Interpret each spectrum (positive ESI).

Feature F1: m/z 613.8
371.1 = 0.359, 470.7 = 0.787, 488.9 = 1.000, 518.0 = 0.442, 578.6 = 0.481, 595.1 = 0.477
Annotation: Likely inorganic or metal-containing ion. Observed at 8.8 min. CE 35.

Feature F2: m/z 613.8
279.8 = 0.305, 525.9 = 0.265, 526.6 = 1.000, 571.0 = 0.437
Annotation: Likely inorganic or metal-containing ion. Observed at 7.4 min. CE 35.

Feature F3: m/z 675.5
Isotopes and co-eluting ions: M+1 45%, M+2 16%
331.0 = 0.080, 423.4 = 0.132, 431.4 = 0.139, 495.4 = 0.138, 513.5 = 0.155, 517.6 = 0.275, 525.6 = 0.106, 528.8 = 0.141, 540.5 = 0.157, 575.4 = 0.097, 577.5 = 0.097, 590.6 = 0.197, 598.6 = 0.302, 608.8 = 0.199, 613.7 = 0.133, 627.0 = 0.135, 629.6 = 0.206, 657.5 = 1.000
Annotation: Likely inorganic or metal-containing ion. Observed at 69.6 min. CE 35.

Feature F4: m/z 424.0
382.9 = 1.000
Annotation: Likely inorganic or metal-containing ion. Observed at 9.9 min. CE 35.

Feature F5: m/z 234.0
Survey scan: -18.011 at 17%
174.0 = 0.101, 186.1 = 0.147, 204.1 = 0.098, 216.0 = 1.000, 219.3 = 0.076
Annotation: Likely inorganic or metal-containing ion. Observed at 106.9 min. CE 35.

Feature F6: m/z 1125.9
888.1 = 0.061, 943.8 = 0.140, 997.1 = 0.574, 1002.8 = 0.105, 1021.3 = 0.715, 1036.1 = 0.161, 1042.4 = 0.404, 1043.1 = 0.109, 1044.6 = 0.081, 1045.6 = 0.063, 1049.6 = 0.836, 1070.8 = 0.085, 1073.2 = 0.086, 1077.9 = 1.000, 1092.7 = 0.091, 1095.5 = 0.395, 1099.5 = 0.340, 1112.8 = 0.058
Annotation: Likely multiply charged ion. Another ion of the same compound would help confirm this. The spectrum may be mixed. Observed at 55.8 min. CE 35.

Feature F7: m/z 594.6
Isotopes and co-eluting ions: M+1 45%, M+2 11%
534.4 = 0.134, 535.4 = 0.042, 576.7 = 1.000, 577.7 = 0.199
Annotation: Likely inorganic or metal-containing ion. This scan alone may not settle the call. Observed at 105.0 min. CE 35.

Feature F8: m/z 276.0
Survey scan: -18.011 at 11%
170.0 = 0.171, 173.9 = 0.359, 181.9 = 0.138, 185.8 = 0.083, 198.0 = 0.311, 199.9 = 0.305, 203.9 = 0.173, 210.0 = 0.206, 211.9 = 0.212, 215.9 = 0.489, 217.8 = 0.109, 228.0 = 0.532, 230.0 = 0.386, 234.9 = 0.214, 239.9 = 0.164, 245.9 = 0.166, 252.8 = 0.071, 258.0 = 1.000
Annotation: Likely inorganic or metal-containing ion. Observed at 106.0 min. CE 35.

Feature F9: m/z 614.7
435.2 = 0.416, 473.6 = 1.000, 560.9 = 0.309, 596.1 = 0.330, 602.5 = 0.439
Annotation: Likely inorganic or metal-containing ion. Observed at 27.4 min. CE 35.

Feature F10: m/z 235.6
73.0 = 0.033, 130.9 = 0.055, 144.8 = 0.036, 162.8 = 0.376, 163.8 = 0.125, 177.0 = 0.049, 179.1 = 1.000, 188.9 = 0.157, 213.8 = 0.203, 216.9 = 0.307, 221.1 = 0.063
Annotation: Likely inorganic or metal-containing ion. Observed at 8.6 min. CE 35.

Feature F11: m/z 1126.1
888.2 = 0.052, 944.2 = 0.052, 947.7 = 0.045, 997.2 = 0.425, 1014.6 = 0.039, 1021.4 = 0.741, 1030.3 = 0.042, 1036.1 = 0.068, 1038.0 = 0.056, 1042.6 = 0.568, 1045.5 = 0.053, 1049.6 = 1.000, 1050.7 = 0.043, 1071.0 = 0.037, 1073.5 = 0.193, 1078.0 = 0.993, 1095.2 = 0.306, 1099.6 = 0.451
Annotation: Likely multiply charged ion. Another ion of the same compound would help confirm this. The spectrum may be mixed. Observed at 55.7 min. CE 35.

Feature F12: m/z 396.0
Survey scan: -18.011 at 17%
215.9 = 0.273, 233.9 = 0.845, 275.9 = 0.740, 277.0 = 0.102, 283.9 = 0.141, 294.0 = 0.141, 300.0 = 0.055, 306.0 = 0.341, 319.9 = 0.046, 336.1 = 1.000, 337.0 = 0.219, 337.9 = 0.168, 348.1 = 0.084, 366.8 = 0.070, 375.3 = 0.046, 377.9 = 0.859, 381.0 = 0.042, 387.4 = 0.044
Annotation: Likely inorganic or metal-containing ion. Observed at 105.9 min. CE 35.

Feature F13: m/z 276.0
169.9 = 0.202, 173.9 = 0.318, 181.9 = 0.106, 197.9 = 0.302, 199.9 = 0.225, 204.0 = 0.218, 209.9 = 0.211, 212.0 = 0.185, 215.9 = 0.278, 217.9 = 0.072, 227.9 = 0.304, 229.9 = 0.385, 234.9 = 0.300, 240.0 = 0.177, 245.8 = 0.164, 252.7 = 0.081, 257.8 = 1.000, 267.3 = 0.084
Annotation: Likely inorganic or metal-containing ion. Observed at 105.6 min. CE 35.

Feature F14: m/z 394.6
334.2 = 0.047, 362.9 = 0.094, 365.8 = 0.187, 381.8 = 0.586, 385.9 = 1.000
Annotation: Likely inorganic or metal-containing ion. Observed at 106.9 min. CE 35.

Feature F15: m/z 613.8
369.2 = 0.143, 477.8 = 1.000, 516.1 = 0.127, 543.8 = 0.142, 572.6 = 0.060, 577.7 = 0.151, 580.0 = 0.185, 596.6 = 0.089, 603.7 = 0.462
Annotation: Likely inorganic or metal-containing ion. Observed at 6.0 min. CE 35.

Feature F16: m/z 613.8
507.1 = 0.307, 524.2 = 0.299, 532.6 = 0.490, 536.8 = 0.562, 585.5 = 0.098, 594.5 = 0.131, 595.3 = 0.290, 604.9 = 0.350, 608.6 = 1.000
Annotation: Likely inorganic or metal-containing ion. Observed at 8.4 min. CE 35.

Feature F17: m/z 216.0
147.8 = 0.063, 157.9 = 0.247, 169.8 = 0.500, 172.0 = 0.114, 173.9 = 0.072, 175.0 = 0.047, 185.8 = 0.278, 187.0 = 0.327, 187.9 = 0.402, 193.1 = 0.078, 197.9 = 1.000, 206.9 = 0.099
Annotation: Likely inorganic or metal-containing ion. Observed at 105.7 min. CE 35.

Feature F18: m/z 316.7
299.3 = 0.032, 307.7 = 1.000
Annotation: Likely inorganic or metal-containing ion. Observed at 8.5 min. CE 35.

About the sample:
Listed for the study as a whole: food metagenome, blank sample
Mass spectrometer: LTQ-FT (Thermo Fisher Scientific)
Run details: organism: food metagenome; food: Bread
Dataset: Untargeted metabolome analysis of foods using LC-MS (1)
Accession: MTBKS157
